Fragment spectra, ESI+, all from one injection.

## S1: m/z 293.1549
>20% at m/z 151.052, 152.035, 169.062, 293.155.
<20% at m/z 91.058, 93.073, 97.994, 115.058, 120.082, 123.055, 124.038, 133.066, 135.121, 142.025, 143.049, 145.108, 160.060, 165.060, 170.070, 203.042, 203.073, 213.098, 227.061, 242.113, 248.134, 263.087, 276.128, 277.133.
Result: Mass differences fit NH3 to 276.128, CH3NO to 248.134. Ranked ion formulas (unconfirmed): C12H25N2O4S+ 0.19. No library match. Retention time: 3.5 min.

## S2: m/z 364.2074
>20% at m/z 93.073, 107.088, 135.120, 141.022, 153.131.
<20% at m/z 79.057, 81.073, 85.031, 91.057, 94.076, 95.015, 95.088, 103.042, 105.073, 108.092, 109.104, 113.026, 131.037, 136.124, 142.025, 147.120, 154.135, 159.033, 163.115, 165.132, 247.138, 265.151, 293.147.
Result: Tentative composition C18H31NNaO5+. This ion alone may not settle the call. Much of the strong signal is not assigned to this ion. Retention time: 3.5 min.

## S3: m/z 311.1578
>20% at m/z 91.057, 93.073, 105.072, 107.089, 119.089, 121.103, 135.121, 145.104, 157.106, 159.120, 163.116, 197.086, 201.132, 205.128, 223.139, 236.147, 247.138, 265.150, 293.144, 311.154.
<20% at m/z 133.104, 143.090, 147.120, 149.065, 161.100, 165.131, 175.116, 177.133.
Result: Tentative composition C13H24N2NaO5+. This ion alone may not settle the call. Much of the strong signal is not assigned to this ion. Retention time: 3.5 min.

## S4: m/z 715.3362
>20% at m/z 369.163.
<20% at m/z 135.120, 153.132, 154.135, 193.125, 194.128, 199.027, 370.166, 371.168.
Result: Ranked ion formulas (unconfirmed): C35H55O13S+ 0.10. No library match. Retention time: 3.6 min.

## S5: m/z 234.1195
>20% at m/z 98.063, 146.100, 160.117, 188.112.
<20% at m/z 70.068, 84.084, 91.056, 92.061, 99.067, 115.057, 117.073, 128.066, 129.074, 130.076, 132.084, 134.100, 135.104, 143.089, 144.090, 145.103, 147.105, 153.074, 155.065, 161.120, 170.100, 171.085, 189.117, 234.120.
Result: Mass differences fit CH2O2 to 188.112, C2H2O3 to 160.117. Formula: undetermined. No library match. Retention time: 3.7 min.

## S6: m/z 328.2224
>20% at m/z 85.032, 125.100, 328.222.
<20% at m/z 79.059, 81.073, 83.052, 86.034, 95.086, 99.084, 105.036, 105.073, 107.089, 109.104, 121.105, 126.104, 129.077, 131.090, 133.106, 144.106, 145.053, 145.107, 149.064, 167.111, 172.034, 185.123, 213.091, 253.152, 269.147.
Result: Tentative composition C16H30N3O4+. This spectrum alone may not be enough to confirm it. Much of the strong signal is not assigned to this ion. Retention time: 3.8 min.

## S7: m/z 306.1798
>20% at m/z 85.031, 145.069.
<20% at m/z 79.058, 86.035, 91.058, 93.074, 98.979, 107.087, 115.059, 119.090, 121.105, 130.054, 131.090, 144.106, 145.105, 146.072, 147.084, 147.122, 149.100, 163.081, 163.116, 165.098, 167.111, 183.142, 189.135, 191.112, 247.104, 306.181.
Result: Mass differences fit C3H9N to 247.104. By mass alone: 107.087 C8H11+. Formula: undetermined. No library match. Retention time: 3.8 min.

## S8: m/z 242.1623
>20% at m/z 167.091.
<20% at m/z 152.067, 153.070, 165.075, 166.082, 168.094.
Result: Formula: undetermined. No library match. Retention time: 4.0 min.

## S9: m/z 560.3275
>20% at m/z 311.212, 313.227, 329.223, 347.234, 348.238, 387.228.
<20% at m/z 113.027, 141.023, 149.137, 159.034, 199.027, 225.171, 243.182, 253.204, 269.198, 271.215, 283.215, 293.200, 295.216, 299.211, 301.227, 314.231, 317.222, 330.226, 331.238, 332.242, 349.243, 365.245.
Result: Tentative composition C32H42N5O4+. Retention time: 4.1 min.
Peaks:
- 243.182 C11H23N4O2+
- 253.204 C13H25N4O+
- 269.198 C13H25N4O2+
- 329.223 C20H29N2O2+

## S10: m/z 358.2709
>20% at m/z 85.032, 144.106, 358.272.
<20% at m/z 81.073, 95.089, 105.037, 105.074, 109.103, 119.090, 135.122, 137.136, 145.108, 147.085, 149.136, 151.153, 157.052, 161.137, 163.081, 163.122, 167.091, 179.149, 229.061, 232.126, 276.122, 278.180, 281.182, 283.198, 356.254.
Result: Tentative composition C18H36N3O4+. This spectrum alone may not be enough to confirm it. Much of the strong signal is not assigned to this ion. Retention time: 4.1 min.

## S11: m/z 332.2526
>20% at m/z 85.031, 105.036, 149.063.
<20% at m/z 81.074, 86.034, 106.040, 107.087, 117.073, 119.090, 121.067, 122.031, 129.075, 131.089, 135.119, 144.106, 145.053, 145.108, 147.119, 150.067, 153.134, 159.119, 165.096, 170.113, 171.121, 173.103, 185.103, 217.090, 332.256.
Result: By mass alone: 107.087 C8H11+. Formula: undetermined. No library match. Retention time: 4.2 min.

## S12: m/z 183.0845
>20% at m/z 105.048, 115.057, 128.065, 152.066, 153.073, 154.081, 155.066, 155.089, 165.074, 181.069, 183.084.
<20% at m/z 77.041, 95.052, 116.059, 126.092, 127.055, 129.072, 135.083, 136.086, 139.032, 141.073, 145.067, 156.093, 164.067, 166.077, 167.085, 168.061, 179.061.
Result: Mass differences fit H2O to 165.074, CO to 155.089, CH2O to 153.073. Ranked ion formulas (unconfirmed): C10H15OS+ 0.83. Assuming C10H15OS+: main product ions: 165.074 C10H13S+, 155.089 C9H15S+, 153.073 C9H13S+, 141.073 C8H13S+, 115.057 C6H11S+, 77.041 C3H9S+. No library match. Retention time: 4.2 min.

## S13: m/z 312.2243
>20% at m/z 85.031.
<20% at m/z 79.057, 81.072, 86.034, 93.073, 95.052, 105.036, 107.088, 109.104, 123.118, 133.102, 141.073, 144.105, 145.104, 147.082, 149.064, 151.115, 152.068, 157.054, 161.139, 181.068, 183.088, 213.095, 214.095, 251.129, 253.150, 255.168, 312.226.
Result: Mass differences fit C3H9N to 253.150. By mass alone: 161.139 C6H17N4O+, 123.118 C9H15+, 81.072 C6H9+. Formula: undetermined. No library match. Retention time: 4.3 min.

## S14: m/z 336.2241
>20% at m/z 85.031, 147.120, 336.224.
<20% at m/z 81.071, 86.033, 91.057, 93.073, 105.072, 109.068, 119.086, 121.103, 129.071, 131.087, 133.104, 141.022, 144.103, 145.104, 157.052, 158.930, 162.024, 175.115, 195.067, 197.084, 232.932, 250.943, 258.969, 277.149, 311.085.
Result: Mass differences fit C3H9N to 277.149. By mass alone: 81.071 C6H9+. Formula: undetermined. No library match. Retention time: 4.3 min.

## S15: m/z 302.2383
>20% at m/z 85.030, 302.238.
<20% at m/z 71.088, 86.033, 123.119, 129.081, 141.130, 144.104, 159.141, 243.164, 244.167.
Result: Mass differences fit C3H9N to 243.164. By mass alone: 85.030 C4H5O2+. Formula: undetermined. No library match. Retention time: 4.3 min.

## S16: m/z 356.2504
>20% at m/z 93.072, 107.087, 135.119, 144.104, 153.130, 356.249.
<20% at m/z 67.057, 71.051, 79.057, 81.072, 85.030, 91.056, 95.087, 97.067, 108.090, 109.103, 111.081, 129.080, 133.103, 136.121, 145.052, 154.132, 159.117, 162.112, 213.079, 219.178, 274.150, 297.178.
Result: By mass alone: 144.104 C7H14NO2+, 109.103 C8H13+, 107.087 C8H11+, 93.072 C7H9+, 81.072 C6H9+. Formula: undetermined. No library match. Retention time: 4.3 min.

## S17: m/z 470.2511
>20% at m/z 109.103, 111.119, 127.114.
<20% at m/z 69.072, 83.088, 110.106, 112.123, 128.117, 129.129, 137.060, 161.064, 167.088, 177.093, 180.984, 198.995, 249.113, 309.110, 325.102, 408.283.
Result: By mass alone: 111.119 C8H15+, 109.103 C8H13+. Formula: undetermined. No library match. Retention time: 4.3 min.

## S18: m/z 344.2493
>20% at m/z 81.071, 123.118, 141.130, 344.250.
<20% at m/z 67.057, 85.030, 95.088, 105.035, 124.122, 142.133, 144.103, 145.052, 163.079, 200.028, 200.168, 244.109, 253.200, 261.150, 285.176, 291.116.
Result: Mass differences fit C3H9N to 285.176. By mass alone: 123.118 C9H15+, 85.030 C4H5O2+, 81.071 C6H9+. Formula: undetermined. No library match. Retention time: 4.3 min.

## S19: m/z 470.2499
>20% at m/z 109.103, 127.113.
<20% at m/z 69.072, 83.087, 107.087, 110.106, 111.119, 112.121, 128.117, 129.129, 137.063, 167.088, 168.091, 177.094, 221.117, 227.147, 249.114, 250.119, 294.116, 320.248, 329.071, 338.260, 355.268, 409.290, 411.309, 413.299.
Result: Tentative composition C20H41NO9P+. This spectrum alone may not be enough to confirm it. Retention time: 4.3 min.
Peaks:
- 69.072 C5H9+
- 109.103 C8H13+
- 111.119 C8H15+
- 127.113 C8H15O+
- 129.129 C8H17O+
- 249.114 C14H17O4+

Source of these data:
Source: Homo sapiens
Instrument: impact
Preparation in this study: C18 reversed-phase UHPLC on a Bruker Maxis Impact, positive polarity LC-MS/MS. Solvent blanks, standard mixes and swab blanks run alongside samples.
Material: Urine
Clinical group: type 1 diabetes
Method: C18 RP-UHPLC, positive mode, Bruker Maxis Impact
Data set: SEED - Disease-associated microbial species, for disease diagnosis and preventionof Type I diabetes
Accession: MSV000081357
